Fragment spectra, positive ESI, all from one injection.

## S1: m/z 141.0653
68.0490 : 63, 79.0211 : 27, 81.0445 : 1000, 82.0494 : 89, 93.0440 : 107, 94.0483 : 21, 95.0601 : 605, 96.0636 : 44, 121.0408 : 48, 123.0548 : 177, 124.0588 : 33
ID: Likely imidazole propionate, O=C(O)CCc1c[nH]cn1 (C6H8N2O2, [M+H]+). tR 0.3 min.
Assigned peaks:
- 68.0490: C4H6N+ (C2H3NO2 lost)
- 81.0445: C4H5N2+ from *Cc1c[nH]cn1
- 93.0440: C5H5N2+ (CH4O2 lost)
- 95.0601: C5H7N2+ (CH2O2 lost)
- 123.0548: C6H7N2O+ (H2O lost)
Possible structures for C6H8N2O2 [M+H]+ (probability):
- imidazole propionate, O=C(O)CCc1c[nH]cn1 (0.71)
- not listed (0.29)

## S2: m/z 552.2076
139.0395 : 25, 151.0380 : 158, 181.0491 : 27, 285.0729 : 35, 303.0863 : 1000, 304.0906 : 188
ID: Ion formula probably C26H34NO12+. tR 3.1 min.
Assigned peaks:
- 151.0380: C8H7O3+
- 303.0863: C16H15O6+

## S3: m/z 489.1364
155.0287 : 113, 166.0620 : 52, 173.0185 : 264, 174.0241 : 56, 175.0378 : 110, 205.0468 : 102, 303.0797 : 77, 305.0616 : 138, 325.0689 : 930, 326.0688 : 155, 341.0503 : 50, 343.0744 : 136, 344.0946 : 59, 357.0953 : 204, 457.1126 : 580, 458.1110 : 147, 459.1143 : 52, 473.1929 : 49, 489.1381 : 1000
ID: Likely formula C22H26O11 ([M+Na]+, ion C22H26NaO11+). tR 3.4 min.
Assigned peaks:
- 205.0468: C9H10NaO4+
- 305.0616: C13H14NaO7+
- 325.0689: C16H14NaO6+
- 357.0953: C17H18NaO7+
- 457.1126: C21H22NaO10+ (CH4O lost)
- 489.1381: precursor

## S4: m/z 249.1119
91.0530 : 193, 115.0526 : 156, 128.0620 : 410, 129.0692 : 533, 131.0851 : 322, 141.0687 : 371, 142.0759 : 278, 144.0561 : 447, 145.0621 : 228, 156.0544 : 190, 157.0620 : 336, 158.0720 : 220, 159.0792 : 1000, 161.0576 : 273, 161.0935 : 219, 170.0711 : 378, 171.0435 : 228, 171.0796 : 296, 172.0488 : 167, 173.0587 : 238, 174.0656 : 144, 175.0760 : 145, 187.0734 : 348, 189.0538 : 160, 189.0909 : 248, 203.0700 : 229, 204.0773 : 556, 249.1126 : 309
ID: Ion formula C14H17O4+; adduct and structure open. tR 3.7 min.

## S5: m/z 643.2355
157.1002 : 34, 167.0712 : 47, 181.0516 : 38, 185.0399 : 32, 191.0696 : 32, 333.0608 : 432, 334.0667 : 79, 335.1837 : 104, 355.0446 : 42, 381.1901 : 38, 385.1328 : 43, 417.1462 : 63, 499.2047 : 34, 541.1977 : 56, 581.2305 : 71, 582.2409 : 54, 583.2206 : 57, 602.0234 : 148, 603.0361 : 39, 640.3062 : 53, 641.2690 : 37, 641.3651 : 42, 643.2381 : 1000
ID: Ion formula probably C31H40NaO13+. tR 4.5 min.
Assigned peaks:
- 157.1002: C12H13+
- 167.0712: C9H11O3+
- 191.0696: C11H11O3+
- 582.2409: C30H39NaO10+•
- 583.2206: C31H35O11+ (H5NaO2 lost)
- 643.2381: precursor

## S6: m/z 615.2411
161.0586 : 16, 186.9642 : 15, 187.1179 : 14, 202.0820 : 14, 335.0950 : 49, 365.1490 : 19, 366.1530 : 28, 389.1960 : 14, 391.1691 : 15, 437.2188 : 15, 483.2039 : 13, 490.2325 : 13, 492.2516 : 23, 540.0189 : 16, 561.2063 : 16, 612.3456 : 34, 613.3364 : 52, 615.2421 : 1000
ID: Ion formula probably C30H40NaO12+. tR 4.7 min.
Assigned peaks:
- 437.2188: C23H33O8+
- 483.2039: C27H31O8+
- 490.2325: C28H35NaO6+•
- 492.2516: C28H37NaO6+•
- 615.2421: precursor
Possible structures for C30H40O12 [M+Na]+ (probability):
- Aceroside III, OCC1(O)COC(OCC2OC(OC3CCCCc4ccc(O)c(c4)Oc4ccc(cc4)CC3)C(O)C(O)C2O)C1O (0.12)
- not listed (0.88)

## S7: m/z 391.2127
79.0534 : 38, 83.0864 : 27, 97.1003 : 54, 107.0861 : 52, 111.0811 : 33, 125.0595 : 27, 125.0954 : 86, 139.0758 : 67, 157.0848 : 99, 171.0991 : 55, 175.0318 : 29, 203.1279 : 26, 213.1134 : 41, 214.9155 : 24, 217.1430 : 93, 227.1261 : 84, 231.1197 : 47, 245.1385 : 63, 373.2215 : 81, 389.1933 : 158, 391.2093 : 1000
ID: Ion formula probably C20H32NaO6+. tR 5.0 min.
Assigned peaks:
- 79.0534: C6H7+
- 83.0864: C6H11+
- 97.1003: C7H13+
- 107.0861: C8H11+
- 111.0811: C7H11O+
- 125.0595: C7H9O2+
- 125.0954: C8H13O+
- 139.0758: C8H11O2+
- 171.0991: C7H16NaO3+
- 203.1279: C10H19O4+
- 213.1134: C11H17O4+
- 217.1430: C11H21O4+
- 227.1261: C10H20NaO4+
- 231.1197: C9H20NaO5+
- 245.1385: C12H21O5+
- 391.2093: precursor

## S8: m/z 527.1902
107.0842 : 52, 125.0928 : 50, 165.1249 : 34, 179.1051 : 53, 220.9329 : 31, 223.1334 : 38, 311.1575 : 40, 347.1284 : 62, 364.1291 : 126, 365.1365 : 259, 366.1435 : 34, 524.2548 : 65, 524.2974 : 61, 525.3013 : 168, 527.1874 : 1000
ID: Precursor loses C6H10O5 to 365.1365, C6H12O6 to 347.1284. Formula: undetermined. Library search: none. tR 5.1 min.

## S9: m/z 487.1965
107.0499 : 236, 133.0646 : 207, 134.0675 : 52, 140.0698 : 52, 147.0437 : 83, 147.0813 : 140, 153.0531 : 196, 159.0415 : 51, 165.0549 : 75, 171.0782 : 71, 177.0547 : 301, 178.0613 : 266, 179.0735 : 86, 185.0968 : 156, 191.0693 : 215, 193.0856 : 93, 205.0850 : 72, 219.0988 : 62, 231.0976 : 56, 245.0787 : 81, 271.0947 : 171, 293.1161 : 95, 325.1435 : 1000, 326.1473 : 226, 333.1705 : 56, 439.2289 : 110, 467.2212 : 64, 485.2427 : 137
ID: Precursor loses C6H10O5 to 325.1435. Low-mass fragments fit 107.0499 C7H7O+. Formula: undetermined. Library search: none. tR 5.1 min.

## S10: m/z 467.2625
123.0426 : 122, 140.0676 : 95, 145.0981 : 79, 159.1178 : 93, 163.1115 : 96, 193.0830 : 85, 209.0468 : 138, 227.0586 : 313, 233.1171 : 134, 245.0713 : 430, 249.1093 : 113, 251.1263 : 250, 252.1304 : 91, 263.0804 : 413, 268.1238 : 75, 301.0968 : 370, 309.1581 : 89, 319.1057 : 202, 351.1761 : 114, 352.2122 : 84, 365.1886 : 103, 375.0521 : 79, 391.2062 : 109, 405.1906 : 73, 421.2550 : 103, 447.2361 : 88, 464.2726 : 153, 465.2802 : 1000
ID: Precursor loses CH2O2 to 421.2550. Low-mass fragments fit 159.1178 C12H15+. Formula: undetermined. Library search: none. tR 5.4 min.

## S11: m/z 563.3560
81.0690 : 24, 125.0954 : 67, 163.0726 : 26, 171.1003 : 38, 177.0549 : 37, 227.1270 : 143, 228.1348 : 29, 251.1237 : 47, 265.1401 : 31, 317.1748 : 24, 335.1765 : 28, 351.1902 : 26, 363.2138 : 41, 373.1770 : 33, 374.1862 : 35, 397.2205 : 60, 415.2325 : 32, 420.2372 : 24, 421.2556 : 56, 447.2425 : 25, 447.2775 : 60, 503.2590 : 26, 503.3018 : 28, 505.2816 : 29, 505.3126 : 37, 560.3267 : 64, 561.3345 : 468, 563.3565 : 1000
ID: Ion formula probably C30H52NaO8+. tR 5.9 min.

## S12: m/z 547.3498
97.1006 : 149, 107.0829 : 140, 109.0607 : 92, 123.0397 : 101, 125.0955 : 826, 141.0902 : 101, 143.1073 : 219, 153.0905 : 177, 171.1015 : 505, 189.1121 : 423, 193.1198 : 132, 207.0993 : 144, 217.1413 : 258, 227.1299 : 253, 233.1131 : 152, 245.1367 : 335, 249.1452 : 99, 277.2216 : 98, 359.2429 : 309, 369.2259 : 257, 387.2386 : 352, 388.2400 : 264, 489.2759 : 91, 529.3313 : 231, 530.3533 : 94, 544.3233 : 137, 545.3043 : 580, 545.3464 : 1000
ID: Low-mass fragments fit 143.1073 C8H15O2+, 97.1006 C7H13+. Formula: undetermined. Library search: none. tR 6.2 min.

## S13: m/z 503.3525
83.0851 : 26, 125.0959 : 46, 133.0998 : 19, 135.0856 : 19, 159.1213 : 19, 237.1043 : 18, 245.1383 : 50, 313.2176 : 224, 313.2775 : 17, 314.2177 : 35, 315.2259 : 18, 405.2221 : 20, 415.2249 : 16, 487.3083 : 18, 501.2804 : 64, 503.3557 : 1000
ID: Low-mass fragments fit 83.0851 C6H11+. Formula candidates: C26H51N2O5S+ (score 0.14, explains 66%). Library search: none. tR 7.2 min.

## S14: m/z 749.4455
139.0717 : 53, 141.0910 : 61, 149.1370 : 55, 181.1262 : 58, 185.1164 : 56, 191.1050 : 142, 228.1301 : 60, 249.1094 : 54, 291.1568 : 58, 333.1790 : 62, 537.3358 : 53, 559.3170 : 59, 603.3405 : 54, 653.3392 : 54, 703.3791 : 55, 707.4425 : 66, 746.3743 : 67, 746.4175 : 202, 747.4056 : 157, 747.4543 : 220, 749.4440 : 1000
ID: Ion formula probably C41H65O12+. This scan alone may not settle the call. tR 7.5 min.

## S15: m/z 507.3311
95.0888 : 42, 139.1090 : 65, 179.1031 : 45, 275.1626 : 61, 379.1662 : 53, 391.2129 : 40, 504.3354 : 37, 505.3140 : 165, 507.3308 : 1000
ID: Ion formula probably C27H48NaO7+. This scan alone may not settle the call. tR 7.7 min.

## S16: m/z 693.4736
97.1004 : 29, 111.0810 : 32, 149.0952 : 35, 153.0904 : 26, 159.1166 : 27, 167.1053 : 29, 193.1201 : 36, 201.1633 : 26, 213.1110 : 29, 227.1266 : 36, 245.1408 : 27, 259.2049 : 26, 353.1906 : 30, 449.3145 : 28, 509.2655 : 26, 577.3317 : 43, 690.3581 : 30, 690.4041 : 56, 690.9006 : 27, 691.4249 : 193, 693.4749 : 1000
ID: Low-mass fragments fit 159.1166 C12H15+, 97.1004 C7H13+. Formula: undetermined. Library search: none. tR 7.7 min.

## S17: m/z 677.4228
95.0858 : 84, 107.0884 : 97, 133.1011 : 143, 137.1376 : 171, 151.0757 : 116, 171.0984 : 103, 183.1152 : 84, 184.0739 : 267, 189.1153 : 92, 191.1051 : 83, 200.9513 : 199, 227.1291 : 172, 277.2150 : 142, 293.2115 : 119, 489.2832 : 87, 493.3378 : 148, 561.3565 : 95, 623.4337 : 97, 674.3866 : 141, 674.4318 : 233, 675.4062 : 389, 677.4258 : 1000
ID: Low-mass fragments fit 133.1011 C10H13+, 95.0858 C7H11+. Formula: undetermined. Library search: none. tR 8.1 min.

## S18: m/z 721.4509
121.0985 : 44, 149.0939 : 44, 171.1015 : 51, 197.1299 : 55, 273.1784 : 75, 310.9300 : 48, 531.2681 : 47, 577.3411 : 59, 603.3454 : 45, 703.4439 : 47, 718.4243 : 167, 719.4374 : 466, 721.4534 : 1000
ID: Formula: undetermined. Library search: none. tR 8.3 min.

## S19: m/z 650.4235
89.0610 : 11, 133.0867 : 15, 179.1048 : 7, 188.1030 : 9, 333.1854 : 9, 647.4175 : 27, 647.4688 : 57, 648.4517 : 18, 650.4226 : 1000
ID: Low-mass fragments fit 133.0867 C6H13O3+, 89.0610 C4H9O2+. Commonly read as 133.0867 (polyethylene glycol unit), 89.0610 (polyethylene glycol unit), though other structures fit. Formula: undetermined. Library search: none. tR 8.9 min.

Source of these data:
Organism: Homo sapiens
MS platform: maXis
Study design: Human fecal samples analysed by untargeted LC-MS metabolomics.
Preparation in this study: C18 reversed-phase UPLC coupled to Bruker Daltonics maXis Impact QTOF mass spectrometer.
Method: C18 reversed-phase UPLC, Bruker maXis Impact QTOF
Material: feces
Study: ONR - Human- QTOF
MassIVE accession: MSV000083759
